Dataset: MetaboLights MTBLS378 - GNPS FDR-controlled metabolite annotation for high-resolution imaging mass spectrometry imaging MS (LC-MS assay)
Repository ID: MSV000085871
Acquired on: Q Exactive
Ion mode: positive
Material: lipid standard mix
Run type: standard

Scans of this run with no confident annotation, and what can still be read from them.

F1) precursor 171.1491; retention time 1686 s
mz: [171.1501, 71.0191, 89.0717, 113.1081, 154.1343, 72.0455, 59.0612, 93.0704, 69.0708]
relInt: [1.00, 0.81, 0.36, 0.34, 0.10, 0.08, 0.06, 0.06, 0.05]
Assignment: The ion is C9H19N2O+. This scan alone may not settle the call.

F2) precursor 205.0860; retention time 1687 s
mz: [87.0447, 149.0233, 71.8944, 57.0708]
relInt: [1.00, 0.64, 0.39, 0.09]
annotation: ["C4H7O2+", "C8H5O3+ loss of C4H8", null, "C4H9+"]
Assignment: Tentatively Monobutyl phthalate, CCCCOC(=O)c1ccccc1C(=O)O (C12H14O4, [M+H-H2O]+). This scan alone may not settle the call. (p = 0.69).
Ranked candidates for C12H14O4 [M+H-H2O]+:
Monobutyl phthalate, CCCCOC(=O)c1ccccc1C(=O)O 69%
none of these 31%

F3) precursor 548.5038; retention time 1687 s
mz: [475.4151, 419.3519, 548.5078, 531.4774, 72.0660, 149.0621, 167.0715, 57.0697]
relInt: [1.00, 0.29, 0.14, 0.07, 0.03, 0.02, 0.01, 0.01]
annotation: ["C31H55O3+ loss of C4H11N", "C27H47O3+", "C35H66NO3+ (precursor)", "C35H63O3+ loss of NH3", null, null, null, null]
Assignment: [M+NH4]+ of C35H62O3; probably Irganox 1076, CCCCCCCCCCCCCCCCCCOC(=O)CCc1cc(C(C)(C)C)c(O)c(C(C)(C)C)c1 or a near isomer. Likely class: Fatty Acyls. (p = 0.75).
Ranked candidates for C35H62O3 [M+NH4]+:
Irganox 1076, CCCCCCCCCCCCCCCCCCOC(=O)CCc1cc(C(C)(C)C)c(O)c(C(C)(C)C)c1 75%
octadecyl 3-(2,3-ditert-butyl-4-hydroxyphenyl)propanoate, CCCCCCCCCCCCCCCCCCOC(=O)CCc1ccc(O)c(C(C)(C)C)c1C(C)(C)C 3%
none of these 22%

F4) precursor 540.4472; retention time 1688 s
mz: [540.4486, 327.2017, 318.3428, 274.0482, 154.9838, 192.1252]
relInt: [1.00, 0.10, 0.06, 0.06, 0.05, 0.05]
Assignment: Ion formula probably C28H62NO8+. This scan alone may not settle the call.

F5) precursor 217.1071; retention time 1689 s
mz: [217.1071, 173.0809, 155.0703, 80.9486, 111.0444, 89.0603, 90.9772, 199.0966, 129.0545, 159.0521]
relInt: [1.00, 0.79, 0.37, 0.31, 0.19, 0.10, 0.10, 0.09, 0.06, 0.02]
annotation: ["C10H17O5+ (precursor)", "C8H13O4+ loss of C2H4O", "C8H11O3+ loss of C2H6O2", null, "C6H7O2+", "C4H9O2+", null, "C10H15O4+ loss of H2O", "C6H9O3+ loss of C4H8O2", null]
Assignment: Likely formula C10H16O5 ([M+H]+, ion C10H17O5+). (p = 0.77).
Ranked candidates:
Lactone G (AA-DEG), O=C1CCCCC(=O)OCCOCCO1 as [M+H]+ 29%
bis(2-hydroxyethyl) hexanedioate, O=C(CCCCC(=O)OCCO)OCCO as [M+H-H2O]+ 5%
none of these 66%

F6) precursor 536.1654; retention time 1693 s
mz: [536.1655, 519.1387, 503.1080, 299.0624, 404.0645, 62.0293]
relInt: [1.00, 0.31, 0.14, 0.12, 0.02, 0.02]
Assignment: Reads as siloxane background ion. This scan alone may not settle the call. (p = 0.76)

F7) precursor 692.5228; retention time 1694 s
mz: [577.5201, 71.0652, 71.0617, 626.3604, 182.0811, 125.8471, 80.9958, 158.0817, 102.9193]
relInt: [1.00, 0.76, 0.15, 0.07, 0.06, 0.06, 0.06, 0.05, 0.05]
annotation: [null, null, null, null, "C9H12NO3+", null, null, "C7H12NO3+", null]
Assignment: Ion formula probably C37H75NO8P+. This scan alone may not settle the call. (p = 0.68)

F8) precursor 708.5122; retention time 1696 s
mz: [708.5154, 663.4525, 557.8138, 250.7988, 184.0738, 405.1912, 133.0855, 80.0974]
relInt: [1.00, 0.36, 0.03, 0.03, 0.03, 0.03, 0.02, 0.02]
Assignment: Ranked ion formulas (unconfirmed): C37H76NO7P2+ 0.20. Neutral losses: C2H7N to 663.4525.

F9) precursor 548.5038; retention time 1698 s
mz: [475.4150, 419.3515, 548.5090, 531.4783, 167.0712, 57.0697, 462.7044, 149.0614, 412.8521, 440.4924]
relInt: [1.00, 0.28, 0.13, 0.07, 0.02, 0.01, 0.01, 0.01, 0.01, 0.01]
annotation: ["C31H55O3+ loss of C4H11N", "C27H47O3+", "C35H66NO3+ (precursor)", "C35H63O3+ loss of NH3", null, null, null, null, null, null]
Assignment: [M+NH4]+ of C35H62O3; probably Irganox 1076, CCCCCCCCCCCCCCCCCCOC(=O)CCc1cc(C(C)(C)C)c(O)c(C(C)(C)C)c1 or a near isomer. Likely class: Fatty Acyls. (p = 0.75).
Ranked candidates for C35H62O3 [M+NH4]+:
Irganox 1076, CCCCCCCCCCCCCCCCCCOC(=O)CCc1cc(C(C)(C)C)c(O)c(C(C)(C)C)c1 75%
octadecyl 3-(2,3-ditert-butyl-4-hydroxyphenyl)propanoate, CCCCCCCCCCCCCCCCCCOC(=O)CCc1ccc(O)c(C(C)(C)C)c1C(C)(C)C 3%
none of these 22%

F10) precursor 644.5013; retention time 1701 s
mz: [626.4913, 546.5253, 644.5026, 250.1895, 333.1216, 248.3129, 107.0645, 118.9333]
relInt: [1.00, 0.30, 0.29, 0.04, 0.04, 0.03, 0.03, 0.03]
annotation: ["C36H69NO5P+ loss of H2O", "C36H68NO2+ loss of H3PO4", "C36H71NO6P+ (precursor)", null, null, null, null, null]
Assignment: Tentatively the lipid CerP 36:2;O2 (C36H70NO6P, [M+H]+). This scan alone may not settle the call. (p = 0.67)

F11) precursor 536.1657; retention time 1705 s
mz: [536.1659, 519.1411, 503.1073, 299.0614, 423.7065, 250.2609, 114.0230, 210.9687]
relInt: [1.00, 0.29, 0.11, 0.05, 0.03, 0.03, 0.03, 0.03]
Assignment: Reads as siloxane background ion. This scan alone may not settle the call. (p = 0.90)

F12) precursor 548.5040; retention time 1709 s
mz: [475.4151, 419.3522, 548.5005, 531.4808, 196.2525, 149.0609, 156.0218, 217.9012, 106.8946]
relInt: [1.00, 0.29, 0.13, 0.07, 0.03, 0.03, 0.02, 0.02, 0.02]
annotation: ["C31H55O3+ loss of C4H11N", "C27H47O3+", "C35H66NO3+ (precursor)", null, null, null, null, null, null]
Assignment: [M+NH4]+ of C35H62O3; probably Irganox 1076, CCCCCCCCCCCCCCCCCCOC(=O)CCc1cc(C(C)(C)C)c(O)c(C(C)(C)C)c1 or a near isomer. (p = 0.74).
Ranked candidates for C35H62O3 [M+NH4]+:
Irganox 1076, CCCCCCCCCCCCCCCCCCOC(=O)CCc1cc(C(C)(C)C)c(O)c(C(C)(C)C)c1 74%
octadecyl 3-(2,3-ditert-butyl-4-hydroxyphenyl)propanoate, CCCCCCCCCCCCCCCCCCOC(=O)CCc1ccc(O)c(C(C)(C)C)c1C(C)(C)C 3%
none of these 23%

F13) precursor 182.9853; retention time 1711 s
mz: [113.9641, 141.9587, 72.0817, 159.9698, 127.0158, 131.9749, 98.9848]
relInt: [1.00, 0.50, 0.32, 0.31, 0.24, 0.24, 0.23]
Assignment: Reads as iron adduct ion (FeC5H7N2O2+). (p = 0.82)

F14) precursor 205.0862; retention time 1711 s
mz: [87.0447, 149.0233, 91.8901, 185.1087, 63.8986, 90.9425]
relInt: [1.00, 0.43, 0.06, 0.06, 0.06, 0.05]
annotation: ["C4H7O2+", "C8H5O3+ (piece *C(=O)c1ccccc1C(=O)O)", null, null, null, null]
Assignment: Likely Monobutyl phthalate, CCCCOC(=O)c1ccccc1C(=O)O (C12H14O4, [M+H-H2O]+). This scan alone may not settle the call. (p = 0.72).
Ranked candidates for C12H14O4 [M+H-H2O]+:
Monobutyl phthalate, CCCCOC(=O)c1ccccc1C(=O)O 72%
none of these 28%

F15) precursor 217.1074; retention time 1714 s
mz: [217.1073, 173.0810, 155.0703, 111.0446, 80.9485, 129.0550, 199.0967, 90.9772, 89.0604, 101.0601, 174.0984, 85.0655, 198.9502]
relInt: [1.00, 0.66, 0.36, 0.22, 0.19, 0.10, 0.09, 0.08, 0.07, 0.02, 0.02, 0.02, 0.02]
annotation: ["C10H17O5+ (precursor)", "C8H13O4+ loss of C2H4O", "C8H11O3+ loss of C2H6O2", "C6H7O2+", null, "C6H9O3+ loss of C4H8O2", "C10H15O4+ loss of H2O", null, "C4H9O2+", null, null, null, null]
Assignment: Likely formula C10H16O5 ([M+H]+, ion C10H17O5+). (p = 0.78).
Ranked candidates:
Lactone G (AA-DEG), O=C1CCCCC(=O)OCCOCCO1 as [M+H]+ 29%
bis(2-hydroxyethyl) hexanedioate, O=C(CCCCC(=O)OCCO)OCCO as [M+H-H2O]+ 5%
none of these 66%

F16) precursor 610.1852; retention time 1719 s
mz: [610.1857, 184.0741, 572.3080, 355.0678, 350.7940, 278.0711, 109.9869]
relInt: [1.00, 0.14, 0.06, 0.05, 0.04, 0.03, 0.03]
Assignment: Reads as siloxane background ion. This scan alone may not settle the call. (p = 0.93)

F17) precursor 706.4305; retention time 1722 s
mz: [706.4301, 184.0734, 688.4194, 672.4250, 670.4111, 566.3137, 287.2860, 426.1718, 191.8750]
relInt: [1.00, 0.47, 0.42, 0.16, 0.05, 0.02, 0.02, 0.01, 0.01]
annotation: ["C35H65NO11P+ (precursor)", null, "C35H63NO10P+ loss of H2O", null, "C35H61NO9P+ loss of 2 H2O", null, null, null, null]
Assignment: Ion formula probably C35H65NO11P+.

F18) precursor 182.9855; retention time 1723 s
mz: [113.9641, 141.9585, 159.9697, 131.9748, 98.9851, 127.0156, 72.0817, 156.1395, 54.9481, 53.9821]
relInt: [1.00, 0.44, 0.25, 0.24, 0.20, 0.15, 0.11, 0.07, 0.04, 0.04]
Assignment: Reads as inorganic or metal-containing ion. (p = 0.80)

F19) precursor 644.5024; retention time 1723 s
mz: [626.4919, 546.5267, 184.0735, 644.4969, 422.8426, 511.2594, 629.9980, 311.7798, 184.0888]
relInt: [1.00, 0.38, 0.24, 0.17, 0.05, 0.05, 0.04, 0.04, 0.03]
annotation: ["C36H69NO5P+ loss of H2O", "C36H68NO2+ loss of H3PO4", null, "C36H71NO6P+ (precursor)", null, null, null, null, null]
Assignment: Likely the lipid CerP 36:2;O2 (C36H70NO6P, [M+H]+). This scan alone may not settle the call. (p = 0.71)

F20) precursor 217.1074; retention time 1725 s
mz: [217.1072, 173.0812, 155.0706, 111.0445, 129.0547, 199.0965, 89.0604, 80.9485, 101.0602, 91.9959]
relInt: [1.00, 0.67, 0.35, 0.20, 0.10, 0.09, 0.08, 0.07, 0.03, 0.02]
annotation: ["C10H17O5+ (precursor)", "C8H13O4+ loss of C2H4O", "C8H11O3+ loss of C2H6O2", "C6H7O2+", "C6H9O3+ loss of C4H8O2", "C10H15O4+ loss of H2O", "C4H9O2+", null, "C5H9O2+", null]
Assignment: Tentatively Lactone G (AA-DEG), O=C1CCCCC(=O)OCCOCCO1 (C10H16O5, [M+H]+). This scan alone may not settle the call. (p = 0.50).
Ranked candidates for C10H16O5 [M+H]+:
Lactone G (AA-DEG), O=C1CCCCC(=O)OCCOCCO1 50%
none of these 50%

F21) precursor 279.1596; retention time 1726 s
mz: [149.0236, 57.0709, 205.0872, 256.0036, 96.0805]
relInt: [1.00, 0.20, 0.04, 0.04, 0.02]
annotation: ["C8H5O3+", "C4H9+", null, null, null]
Assignment: Likely formula C16H22O4 ([M+H]+, ion C16H23O4+). Likely class: Benzene and substituted derivatives. (p = 1.00).
Ranked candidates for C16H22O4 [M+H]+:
Dibutyl phthalate, CCCCOC(=O)c1ccccc1C(=O)OCCCC 30%
Diisobutyl phthalate, CC(C)COC(=O)c1ccccc1C(=O)OCC(C)C 7%
none of these 63%

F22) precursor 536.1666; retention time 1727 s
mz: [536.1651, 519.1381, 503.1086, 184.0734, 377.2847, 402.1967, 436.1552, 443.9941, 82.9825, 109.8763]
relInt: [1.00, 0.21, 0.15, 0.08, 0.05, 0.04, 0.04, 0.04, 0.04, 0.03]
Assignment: Reads as siloxane background ion. This scan alone may not settle the call. (p = 0.92)

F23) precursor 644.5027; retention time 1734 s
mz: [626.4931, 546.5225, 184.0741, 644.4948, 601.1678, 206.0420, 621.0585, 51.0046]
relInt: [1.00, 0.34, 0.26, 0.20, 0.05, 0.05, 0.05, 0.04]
annotation: ["C36H69NO5P+ loss of H2O", null, null, "C36H71NO6P+ (precursor)", null, null, null, null]
Assignment: Tentatively the lipid CerP 36:2;O2 (C36H70NO6P, [M+H]+). This scan alone may not settle the call. (p = 0.64)

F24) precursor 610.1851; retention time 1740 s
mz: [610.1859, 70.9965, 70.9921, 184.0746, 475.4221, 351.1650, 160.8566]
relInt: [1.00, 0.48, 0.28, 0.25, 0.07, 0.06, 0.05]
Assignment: Reads as siloxane background ion. This scan alone may not settle the call. (p = 0.93)
